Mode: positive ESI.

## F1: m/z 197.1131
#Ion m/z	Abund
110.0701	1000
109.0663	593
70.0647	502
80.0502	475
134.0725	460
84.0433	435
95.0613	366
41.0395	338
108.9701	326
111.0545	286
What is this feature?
Formula: undetermined. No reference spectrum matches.

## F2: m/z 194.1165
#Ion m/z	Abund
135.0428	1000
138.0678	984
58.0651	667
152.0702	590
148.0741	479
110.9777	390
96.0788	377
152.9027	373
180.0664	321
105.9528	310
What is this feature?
Neutral losses: C3H6 to 152.0702, C2H6O to 148.0741, C3H9N to 135.0428. Fragments with one fitting formula: 152.0702 C8H10NO2+, 58.0651 C3H8N+. Formula: undetermined. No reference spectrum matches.

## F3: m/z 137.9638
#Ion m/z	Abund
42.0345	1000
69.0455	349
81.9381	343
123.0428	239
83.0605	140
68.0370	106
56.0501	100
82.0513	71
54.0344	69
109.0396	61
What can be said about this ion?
Likely iron adduct ion: FeC4H4NO+.

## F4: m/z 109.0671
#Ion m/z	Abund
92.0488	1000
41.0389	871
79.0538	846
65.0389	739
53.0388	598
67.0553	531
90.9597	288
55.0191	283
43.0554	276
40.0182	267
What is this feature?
Neutral losses: C2H2O to 67.0553. Fragments with one fitting formula: 65.0389 C5H5+. Formula: undetermined. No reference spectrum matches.

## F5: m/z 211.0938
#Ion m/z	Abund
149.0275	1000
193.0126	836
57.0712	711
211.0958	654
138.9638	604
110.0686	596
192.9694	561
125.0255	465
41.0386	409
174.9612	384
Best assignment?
Fragments with one fitting formula: 41.0386 C3H5+. Formula: undetermined. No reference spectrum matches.

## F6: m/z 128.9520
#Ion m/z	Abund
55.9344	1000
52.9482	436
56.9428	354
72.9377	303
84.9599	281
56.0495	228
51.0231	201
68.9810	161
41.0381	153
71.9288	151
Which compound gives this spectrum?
Formula: undetermined. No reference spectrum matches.

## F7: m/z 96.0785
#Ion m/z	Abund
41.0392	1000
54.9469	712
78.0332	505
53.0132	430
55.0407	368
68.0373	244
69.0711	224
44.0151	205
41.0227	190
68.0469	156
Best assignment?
Neutral losses: C2H4 to 68.0469. Formula: undetermined. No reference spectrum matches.

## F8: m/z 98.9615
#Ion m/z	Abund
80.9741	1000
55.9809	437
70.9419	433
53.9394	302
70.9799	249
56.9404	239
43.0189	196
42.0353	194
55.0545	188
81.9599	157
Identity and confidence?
Likely inorganic or metal-containing ion.

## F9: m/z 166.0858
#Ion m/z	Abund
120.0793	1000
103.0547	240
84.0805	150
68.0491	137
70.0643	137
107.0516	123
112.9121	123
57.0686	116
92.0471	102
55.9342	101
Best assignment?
Likely formula C9H11NO2 ([M+H]+, ion C9H12NO2+).

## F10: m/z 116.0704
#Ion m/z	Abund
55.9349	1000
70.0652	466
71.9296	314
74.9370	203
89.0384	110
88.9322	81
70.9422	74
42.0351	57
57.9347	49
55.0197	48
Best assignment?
The ion is C5H10NO2+. Some main peaks are unassigned, so the spectrum may be mixed.

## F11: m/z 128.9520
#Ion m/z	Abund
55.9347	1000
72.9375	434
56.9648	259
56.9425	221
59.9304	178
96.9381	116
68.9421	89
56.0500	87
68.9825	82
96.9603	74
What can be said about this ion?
Likely inorganic or metal-containing ion.

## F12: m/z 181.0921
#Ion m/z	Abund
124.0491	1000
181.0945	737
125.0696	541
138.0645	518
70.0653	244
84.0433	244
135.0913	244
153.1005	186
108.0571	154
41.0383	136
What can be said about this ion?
Formula: undetermined. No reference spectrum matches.

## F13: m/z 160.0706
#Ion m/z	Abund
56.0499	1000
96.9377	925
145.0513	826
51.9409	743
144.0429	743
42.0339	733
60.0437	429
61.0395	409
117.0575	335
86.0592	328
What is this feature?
Fragments with one fitting formula: 42.0339 C2H4N+. Formula: undetermined. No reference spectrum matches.

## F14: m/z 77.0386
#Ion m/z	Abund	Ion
51.0227	1000	C4H3+
46.9871	317
51.2615	107
What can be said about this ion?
Ion formula probably C6H5+. A better scan would help confirm this.

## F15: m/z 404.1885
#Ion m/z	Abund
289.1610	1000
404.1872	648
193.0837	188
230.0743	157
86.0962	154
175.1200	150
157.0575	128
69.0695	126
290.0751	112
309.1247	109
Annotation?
Fragments with one fitting formula: 86.0962 C5H12N+, 69.0695 C5H9+. Formula: undetermined. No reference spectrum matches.

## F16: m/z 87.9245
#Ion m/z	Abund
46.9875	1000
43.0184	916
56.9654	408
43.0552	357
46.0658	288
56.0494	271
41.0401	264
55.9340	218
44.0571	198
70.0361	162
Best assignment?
Formula: undetermined. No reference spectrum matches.

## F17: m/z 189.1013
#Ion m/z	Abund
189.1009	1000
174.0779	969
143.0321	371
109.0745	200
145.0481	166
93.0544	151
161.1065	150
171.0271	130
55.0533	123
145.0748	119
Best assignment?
Neutral losses: CO to 161.1065. Formula: undetermined. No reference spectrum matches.

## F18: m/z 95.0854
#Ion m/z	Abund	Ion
55.0548	1000	C4H7+
41.0388	555	C3H5+
67.0547	464	C5H7+
46.9874	444
77.0389	336
53.0395	262
95.0858	179	precursor
65.0386	155	C5H5+
41.0269	154
52.0272	144
Identity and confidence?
Ion formula probably C7H11+. The call may need more than this one scan.

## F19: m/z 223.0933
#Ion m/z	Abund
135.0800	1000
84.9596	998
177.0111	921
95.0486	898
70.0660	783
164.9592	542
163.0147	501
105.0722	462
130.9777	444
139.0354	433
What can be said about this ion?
Fragments with one fitting formula: 95.0486 C6H7O+. Formula: undetermined. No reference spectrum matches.

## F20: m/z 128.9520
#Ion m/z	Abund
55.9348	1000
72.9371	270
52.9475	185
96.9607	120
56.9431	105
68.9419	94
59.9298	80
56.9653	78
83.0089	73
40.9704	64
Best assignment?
Likely inorganic or metal-containing ion.

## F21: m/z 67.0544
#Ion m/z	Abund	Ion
41.0393	1000	C3H5+
65.0405	228
40.0196	93
67.0514	25
51.0221	21
Annotation?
Ion formula probably C5H7+.

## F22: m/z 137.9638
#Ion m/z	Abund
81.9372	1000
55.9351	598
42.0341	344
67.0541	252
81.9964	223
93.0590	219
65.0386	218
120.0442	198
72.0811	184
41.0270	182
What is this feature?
Formula: undetermined. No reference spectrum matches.

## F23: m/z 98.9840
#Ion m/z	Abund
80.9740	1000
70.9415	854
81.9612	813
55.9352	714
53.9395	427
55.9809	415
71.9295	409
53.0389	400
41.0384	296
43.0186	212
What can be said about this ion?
Likely inorganic or metal-containing ion.

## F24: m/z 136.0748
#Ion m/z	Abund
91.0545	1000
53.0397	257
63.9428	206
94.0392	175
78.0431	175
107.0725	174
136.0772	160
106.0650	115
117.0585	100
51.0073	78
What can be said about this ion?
Neutral losses: CH2O to 106.0650. Fragments with one fitting formula: 106.0650 C7H8N+, 91.0545 C7H7+. Formula: undetermined. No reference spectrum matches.

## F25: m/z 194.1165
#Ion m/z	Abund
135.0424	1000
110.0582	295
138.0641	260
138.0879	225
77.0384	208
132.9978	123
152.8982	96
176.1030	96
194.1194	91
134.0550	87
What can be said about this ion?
Neutral losses: C3H9N to 135.0424. Fragments with one fitting formula: 77.0384 C6H5+. Formula: undetermined. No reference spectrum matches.

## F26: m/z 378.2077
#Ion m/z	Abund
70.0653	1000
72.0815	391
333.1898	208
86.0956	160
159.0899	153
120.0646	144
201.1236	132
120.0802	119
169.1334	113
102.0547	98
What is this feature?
Fragments with one fitting formula: 169.1334 C9H17N2O+, 120.0802 C8H10N+, 102.0547 C4H8NO2+, 70.0653 C4H8N+. Formula: undetermined. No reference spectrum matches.

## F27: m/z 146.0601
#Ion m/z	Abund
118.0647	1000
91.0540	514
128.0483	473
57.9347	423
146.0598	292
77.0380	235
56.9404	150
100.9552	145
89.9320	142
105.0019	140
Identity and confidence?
The ion is C9H8NO+.

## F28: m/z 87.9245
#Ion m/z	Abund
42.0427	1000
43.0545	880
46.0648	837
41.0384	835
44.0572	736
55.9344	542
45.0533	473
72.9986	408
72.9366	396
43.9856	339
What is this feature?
Formula: undetermined. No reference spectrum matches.

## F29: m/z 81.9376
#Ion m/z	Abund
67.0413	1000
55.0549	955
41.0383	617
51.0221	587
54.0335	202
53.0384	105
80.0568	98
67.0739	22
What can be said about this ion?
Formula: undetermined. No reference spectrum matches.

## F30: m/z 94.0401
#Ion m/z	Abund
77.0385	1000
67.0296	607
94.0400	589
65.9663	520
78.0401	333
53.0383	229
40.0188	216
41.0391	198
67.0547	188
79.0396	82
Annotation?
Ion formula probably C4H4N3+. The call may need more than this one scan. Some main peaks are unassigned, so the spectrum may be mixed.

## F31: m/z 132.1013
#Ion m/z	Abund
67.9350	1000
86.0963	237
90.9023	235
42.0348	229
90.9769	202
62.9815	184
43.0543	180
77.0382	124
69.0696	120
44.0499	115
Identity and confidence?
Neutral losses: CH2O2 to 86.0963. Fragments with one fitting formula: 86.0963 C5H12N+, 69.0696 C5H9+, 43.0543 C3H7+. Formula: undetermined. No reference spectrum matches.

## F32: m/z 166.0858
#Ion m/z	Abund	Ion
120.0804	1000	C8H10N+
93.0701	294	C7H9+
103.0542	291	C8H7+
110.0947	185
95.0491	164	C6H7O+
95.0571	163
55.9347	152
120.9524	150
124.1120	113
105.0728	109
What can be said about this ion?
Likely formula C9H11NO2 ([M+H]+, ion C9H12NO2+).

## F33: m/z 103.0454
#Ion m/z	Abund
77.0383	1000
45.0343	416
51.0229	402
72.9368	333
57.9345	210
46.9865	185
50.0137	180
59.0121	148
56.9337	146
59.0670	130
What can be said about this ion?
Formula: undetermined. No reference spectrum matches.

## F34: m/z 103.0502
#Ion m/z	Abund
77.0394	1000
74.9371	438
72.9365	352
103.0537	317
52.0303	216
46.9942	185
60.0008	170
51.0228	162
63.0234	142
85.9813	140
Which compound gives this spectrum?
Fragments with one fitting formula: 51.0228 C4H3+. Formula: undetermined. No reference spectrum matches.

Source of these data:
Sample origin: Homo sapiens
Acquired on: 6545 Q-TOF LC/MS
Data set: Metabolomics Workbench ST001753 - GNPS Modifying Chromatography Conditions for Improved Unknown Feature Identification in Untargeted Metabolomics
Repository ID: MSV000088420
